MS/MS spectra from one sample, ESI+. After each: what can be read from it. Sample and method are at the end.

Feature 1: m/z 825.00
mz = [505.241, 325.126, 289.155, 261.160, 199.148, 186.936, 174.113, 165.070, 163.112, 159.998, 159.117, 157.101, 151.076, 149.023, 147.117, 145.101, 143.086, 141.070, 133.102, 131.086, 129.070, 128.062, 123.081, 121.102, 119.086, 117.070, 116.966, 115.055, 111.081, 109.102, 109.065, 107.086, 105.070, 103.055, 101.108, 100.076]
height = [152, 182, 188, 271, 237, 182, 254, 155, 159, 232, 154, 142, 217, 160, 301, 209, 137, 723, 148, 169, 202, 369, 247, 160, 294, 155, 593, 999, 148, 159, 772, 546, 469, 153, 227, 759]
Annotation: Small ions: 141.070 C11H9+, 115.055 C9H7+, 109.065 C7H9O+, 107.086 C8H11+, 100.076 C5H10NO+. It comes off at 450 s.

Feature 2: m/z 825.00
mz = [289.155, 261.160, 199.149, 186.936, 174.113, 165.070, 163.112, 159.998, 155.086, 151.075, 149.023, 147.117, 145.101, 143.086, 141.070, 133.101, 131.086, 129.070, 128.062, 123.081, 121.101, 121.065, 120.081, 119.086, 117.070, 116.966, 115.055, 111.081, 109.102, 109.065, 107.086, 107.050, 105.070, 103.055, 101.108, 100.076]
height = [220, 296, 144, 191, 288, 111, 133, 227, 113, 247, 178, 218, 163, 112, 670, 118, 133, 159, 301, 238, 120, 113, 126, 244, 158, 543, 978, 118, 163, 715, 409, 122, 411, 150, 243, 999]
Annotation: Small ions: 141.070 C11H9+, 115.055 C9H7+, 109.065 C7H9O+, 105.070 C8H9+, 100.076 C5H10NO+. It comes off at 450 s.

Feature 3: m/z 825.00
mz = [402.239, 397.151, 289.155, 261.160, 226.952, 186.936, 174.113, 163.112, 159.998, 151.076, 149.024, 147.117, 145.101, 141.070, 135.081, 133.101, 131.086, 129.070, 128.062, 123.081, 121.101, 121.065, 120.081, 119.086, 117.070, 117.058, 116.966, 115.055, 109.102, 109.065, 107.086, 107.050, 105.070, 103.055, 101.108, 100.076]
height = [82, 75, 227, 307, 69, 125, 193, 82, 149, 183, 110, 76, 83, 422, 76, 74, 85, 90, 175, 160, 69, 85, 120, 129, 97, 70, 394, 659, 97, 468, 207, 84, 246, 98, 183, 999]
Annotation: Small ions: 141.070 C11H9+, 115.055 C9H7+, 109.065 C7H9O+, 105.070 C8H9+, 100.076 C5H10NO+. It comes off at 451 s.

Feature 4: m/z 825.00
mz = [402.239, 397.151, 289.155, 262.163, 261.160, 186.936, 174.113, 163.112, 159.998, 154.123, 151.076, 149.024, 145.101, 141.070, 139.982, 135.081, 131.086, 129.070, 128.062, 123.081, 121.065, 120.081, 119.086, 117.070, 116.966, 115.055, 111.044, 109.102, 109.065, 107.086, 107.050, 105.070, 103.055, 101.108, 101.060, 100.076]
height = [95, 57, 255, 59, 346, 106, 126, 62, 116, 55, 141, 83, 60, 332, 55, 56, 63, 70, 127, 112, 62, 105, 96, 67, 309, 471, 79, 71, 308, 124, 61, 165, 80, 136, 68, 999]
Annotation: Small ions: 141.070 C11H9+, 115.055 C9H7+, 109.065 C7H9O+, 105.070 C8H9+, 100.076 C5H10NO+. It comes off at 451 s.

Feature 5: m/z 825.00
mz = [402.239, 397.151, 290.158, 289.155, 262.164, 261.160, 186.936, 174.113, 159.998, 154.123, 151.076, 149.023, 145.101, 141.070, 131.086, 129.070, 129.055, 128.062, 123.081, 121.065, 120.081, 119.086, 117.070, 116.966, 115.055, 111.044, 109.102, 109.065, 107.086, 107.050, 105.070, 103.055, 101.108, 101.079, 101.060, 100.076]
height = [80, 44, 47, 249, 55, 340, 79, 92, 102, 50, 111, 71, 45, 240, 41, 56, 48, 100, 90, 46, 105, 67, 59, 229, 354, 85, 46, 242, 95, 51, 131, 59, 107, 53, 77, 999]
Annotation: Small ions: 141.070 C11H9+, 115.055 C9H7+, 109.065 C7H9O+, 105.070 C8H9+, 100.076 C5H10NO+. It comes off at 451 s.

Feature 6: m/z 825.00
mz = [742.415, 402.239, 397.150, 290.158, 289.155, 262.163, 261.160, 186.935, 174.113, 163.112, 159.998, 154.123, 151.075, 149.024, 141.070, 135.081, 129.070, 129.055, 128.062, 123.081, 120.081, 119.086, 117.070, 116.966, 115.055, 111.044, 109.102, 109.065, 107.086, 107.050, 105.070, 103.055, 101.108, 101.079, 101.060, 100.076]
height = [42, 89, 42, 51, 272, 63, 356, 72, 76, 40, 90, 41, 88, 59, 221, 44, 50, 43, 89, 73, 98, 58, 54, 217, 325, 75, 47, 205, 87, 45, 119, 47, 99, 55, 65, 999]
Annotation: Small ions: 141.070 C11H9+, 115.055 C9H7+, 109.065 C7H9O+, 105.070 C8H9+, 100.076 C5H10NO+. It comes off at 452 s.

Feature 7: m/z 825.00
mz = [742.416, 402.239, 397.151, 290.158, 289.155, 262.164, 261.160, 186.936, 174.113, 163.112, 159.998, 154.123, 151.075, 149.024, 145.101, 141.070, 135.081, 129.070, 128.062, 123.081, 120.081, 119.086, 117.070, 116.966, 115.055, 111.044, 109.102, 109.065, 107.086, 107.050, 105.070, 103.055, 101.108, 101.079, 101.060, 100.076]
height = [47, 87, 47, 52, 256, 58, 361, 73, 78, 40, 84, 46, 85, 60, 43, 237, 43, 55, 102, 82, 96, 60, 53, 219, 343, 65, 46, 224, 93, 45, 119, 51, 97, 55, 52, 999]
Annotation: Small ions: 141.070 C11H9+, 115.055 C9H7+, 109.065 C7H9O+, 105.070 C8H9+, 100.076 C5H10NO+. It comes off at 452 s.

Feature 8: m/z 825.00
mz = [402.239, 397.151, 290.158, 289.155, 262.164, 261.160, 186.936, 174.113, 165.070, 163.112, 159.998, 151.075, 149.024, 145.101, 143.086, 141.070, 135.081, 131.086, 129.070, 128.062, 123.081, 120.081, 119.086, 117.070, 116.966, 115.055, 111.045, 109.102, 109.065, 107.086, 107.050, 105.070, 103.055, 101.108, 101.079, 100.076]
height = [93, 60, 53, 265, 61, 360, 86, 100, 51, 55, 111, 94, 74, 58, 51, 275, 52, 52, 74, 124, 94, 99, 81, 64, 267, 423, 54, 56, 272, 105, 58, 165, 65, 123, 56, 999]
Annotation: Small ions: 141.070 C11H9+, 115.055 C9H7+, 109.065 C7H9O+, 105.070 C8H9+, 100.076 C5H10NO+. It comes off at 453 s.

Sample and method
Acquired on: Q Exactive HF
Preparation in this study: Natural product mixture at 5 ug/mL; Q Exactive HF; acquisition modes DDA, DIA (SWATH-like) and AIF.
Sample metadata: method: all-ion fragmentation (AIF), Q Exactive HF; run type: standard; material: mixture of natural product standards; dose: 5 ug/mL
Study: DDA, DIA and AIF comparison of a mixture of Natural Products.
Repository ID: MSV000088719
